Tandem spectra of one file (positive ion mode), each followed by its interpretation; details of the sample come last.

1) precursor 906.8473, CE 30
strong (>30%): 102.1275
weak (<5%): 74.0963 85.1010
Ion formula probably C57H112NO6+. Class: Glycerolipids. Retention 25.6 min.

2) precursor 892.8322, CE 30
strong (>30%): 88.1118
Ion formula probably C56H110NO6+. Retention 25.6 min.

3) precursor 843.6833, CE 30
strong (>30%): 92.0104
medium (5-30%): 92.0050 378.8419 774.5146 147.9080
The ion is C51H96KO6+. Another ion of the same compound would help confirm this. Much of the strong signal is not assigned to this ion. Retention 25.6 min.

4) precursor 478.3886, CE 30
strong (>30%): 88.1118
The ion is C29H52NO4+. Class: Steroids and steroid derivatives. This scan alone may not settle the call. Retention 25.7 min.
Fragment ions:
88.1118 C5H14N+

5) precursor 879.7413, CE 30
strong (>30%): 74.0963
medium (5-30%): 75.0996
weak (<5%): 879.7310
The ion is C55H100NaO6+. This scan alone may not settle the call. Much of the strong signal is not assigned to this ion. The spectrum may be mixed. Retention 25.6 min.

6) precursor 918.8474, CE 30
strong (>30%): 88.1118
Ion formula probably C58H112NO6+. Class: Glycerolipids. Retention 25.6 min.

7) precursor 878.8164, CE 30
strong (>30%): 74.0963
Ion formula probably C55H108NO6+. This scan alone may not settle the call. Retention 25.6 min.
Fragment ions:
74.0963 C4H12N+

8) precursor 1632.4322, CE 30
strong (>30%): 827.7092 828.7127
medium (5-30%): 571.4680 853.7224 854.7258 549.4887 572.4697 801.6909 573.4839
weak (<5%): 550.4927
The ion is C102H192NaO12+. Another ion of the same compound would help confirm this. Much of the strong signal is not assigned to this ion. Retention 25.6 min.

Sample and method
Species: Mus musculus
MS platform: Thermo Q Exactive Orbitrap
This injection: treatment: odd-chain fatty acid mix (FA 15:0, FA 17:0); dose: 100 uM; strain: 3T3-L1; genotype: wild type; material: differentiated adipocytes (cultured cells); time: 96 h
Project: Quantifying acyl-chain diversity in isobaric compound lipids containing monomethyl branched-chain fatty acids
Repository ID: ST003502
